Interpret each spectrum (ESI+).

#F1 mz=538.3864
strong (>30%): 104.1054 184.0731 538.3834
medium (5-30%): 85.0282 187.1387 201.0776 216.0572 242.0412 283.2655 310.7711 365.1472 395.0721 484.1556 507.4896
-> No annotation. RT 9.6 min.

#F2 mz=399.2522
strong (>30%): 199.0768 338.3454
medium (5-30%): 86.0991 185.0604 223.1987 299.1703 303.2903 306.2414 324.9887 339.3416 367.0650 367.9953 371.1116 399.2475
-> Best ion formula, uncertain: C18H40O7P+. A better scan would help confirm this. Some main peaks are unassigned, so the spectrum may be mixed. RT 8.7 min.

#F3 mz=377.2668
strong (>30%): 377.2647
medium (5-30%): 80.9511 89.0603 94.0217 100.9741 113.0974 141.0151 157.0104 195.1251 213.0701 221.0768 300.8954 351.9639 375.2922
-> Unassigned. RT 9.8 min.

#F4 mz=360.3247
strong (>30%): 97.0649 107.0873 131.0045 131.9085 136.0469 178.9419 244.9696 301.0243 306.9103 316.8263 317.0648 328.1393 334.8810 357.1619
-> Composition C22H43NNaO+; not identified further. This ion alone may not settle the call. Some main peaks are unassigned, so the spectrum may be mixed. RT 8.7 min.

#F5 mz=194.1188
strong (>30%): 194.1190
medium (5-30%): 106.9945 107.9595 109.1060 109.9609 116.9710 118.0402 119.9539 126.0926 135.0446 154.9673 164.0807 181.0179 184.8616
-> Best ion formula, uncertain: C11H16NO2+. A better scan would help confirm this. RT 10.5 min.

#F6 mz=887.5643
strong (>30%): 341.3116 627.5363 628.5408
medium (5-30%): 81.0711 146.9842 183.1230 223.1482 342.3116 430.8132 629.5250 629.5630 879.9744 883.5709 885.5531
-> Likely formula C47H83O13P ([M+H]+, ion C47H84O13P+). RT 10.7 min.
Peaks:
- 627.5363: C41H71O4+
- 146.9842: C4H4O4P+
- 81.0711: C6H9+

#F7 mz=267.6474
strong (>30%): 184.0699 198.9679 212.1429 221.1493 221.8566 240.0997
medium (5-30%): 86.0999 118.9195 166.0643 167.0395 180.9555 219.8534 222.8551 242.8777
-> No annotation. RT 8.2 min.

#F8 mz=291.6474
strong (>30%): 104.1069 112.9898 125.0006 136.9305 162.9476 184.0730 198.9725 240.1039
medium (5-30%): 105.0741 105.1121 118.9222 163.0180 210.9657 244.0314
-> No annotation. RT 8.1 min.

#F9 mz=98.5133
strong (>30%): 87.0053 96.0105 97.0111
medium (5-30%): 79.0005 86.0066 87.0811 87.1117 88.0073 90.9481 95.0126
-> No confident match or formula. RT 9.9 min.

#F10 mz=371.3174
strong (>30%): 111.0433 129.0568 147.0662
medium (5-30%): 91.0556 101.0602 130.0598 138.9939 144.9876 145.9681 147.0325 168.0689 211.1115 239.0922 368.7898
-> Composition C22H43O4+; not identified further. A better scan would help confirm this. Some main peaks are unassigned, so the spectrum may be mixed. RT 9.5 min.

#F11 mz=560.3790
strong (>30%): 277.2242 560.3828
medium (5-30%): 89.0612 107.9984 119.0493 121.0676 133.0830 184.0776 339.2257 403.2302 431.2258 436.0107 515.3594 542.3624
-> Mass differences fit CH3NO to 515.3594. RT 9.3 min.

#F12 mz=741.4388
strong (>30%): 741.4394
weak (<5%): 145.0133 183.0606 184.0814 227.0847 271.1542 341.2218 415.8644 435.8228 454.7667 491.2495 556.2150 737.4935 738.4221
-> Best ion formula, uncertain: C37H66NaO13+. This ion alone may not settle the call. RT 9.2 min.

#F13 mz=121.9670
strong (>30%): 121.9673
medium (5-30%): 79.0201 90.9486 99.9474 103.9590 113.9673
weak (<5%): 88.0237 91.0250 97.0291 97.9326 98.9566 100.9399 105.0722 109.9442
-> Likely inorganic or metal-containing ion. RT 8.5 min.

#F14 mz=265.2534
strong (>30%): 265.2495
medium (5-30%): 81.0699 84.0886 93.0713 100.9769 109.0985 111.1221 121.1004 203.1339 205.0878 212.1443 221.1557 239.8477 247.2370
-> Not annotated. RT 10.3 min.

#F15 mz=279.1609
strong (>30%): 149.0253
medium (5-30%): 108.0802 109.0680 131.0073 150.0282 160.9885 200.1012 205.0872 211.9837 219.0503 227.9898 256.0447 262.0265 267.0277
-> Composition C16H23O4+; not identified further. A better scan would help confirm this. Some main peaks are unassigned, so the spectrum may be mixed. RT 9.0 min.

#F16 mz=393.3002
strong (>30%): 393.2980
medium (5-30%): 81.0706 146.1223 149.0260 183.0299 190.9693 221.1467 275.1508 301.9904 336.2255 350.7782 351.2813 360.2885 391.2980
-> No confident match or formula. RT 9.5 min.

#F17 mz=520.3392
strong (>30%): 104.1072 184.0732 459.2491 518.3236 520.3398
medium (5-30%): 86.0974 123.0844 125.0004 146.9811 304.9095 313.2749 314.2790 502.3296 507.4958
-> Likely formula C26H50NO7P ([M+H]+, ion C26H51NO7P+). Class: Glycerophospholipids. RT 8.2 min.
Peaks:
- 520.3398: precursor
- 502.3296: C26H49NO6P+ loss of H2O
- 313.2749: C19H37O3+
- 184.0732: C9H12O4+•
- 125.0004: C2H6O4P+
- 104.1072: C5H14NO+
- 86.0974: C5H12N+

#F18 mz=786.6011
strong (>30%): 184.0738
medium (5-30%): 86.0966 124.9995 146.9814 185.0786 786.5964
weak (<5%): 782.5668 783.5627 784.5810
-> Composition C44H85NO8P+; not identified further. A better scan would help confirm this. RT 10.3 min.
Peaks:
- 786.5964: precursor
- 184.0738: C5H15NO4P+
- 86.0966: C5H12N+

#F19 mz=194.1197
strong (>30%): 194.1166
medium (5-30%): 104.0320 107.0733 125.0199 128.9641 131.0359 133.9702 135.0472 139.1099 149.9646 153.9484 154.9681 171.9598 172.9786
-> Mass differences fit C3H9N to 135.0472. RT 9.6 min.

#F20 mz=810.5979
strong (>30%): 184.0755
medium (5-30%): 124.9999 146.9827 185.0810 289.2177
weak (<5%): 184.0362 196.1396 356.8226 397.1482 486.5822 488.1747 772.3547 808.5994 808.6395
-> Likely formula C46H84NO8P ([M+H]+, ion C46H85NO8P+). Class: Glycerophospholipids. RT 10.1 min.
Peaks:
- 289.2177: C19H29O2+
- 184.0755: C5H15NO4P+
- 124.9999: C2H6O4P+

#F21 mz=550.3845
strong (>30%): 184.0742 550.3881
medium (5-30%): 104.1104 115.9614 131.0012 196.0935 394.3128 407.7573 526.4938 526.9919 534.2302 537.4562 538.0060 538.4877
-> Tentatively the lipid LPC 20:1 (C28H56NO7P, [M+H]+). RT 9.3 min.
Peaks:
- 550.3881: precursor
- 394.3128: C20H45NO4P+ loss of C8H12O3
- 184.0742: C5H15NO4P+

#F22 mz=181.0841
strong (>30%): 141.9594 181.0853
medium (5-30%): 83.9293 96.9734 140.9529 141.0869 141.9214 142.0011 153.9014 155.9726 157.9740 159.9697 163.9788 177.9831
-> Likely inorganic or metal-containing ion. A better scan would help confirm this. RT 9.9 min.

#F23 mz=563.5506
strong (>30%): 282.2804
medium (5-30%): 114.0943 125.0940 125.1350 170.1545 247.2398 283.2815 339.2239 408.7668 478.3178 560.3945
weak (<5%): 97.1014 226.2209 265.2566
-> Best ion formula, uncertain: C36H71N2O2+. RT 10.3 min.
Peaks:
- 282.2804: C18H36NO+
- 247.2398: C13H31N2O2+
- 170.1545: C10H20NO+
- 97.1014: C7H13+

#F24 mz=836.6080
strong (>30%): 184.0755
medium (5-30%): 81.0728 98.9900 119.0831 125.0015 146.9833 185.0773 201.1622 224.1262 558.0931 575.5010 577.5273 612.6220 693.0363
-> Best ion formula, uncertain: C48H85NO8P+. What was isolated is the M+2 isotope of that ion. RT 10.5 min.

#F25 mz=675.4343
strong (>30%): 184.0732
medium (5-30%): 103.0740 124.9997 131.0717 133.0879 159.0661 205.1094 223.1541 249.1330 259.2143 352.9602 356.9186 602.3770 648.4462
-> Unknown. RT 9.2 min.

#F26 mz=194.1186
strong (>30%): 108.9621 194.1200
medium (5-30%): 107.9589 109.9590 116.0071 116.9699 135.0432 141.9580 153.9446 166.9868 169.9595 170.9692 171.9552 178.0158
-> Best ion formula, uncertain: C11H16NO2+. A better scan would help confirm this. Some main peaks are unassigned, so the spectrum may be mixed. RT 8.7 min.

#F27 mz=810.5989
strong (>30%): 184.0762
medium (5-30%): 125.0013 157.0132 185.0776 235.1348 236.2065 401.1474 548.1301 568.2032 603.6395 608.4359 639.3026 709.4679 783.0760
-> Likely the lipid PC 38:4 (C46H84NO8P, [M+H]+). RT 9.6 min.
Peaks:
- 608.4359: C31H63NO8P+
- 235.1348: C14H19O3+
- 184.0762: C12H10NO+
- 157.0132: C6H5O5+
- 125.0013: C2H6O4P+

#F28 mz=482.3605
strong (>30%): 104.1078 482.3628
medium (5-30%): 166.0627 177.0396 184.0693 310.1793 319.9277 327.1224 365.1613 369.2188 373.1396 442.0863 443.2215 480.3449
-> Composition C24H53NO6P+; not identified further. A better scan would help confirm this. RT 8.6 min.

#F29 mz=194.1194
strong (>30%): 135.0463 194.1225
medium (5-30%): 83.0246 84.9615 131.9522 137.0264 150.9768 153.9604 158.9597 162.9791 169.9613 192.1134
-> Mass differences fit C3H9N to 135.0463. RT 10.1 min.

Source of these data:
Species: Mus musculus
MS platform: maXis 4G
Sample: setting: specific-pathogen-free; dose: 10x dilution; material: portal vein blood plasma; extract: methanol
Project: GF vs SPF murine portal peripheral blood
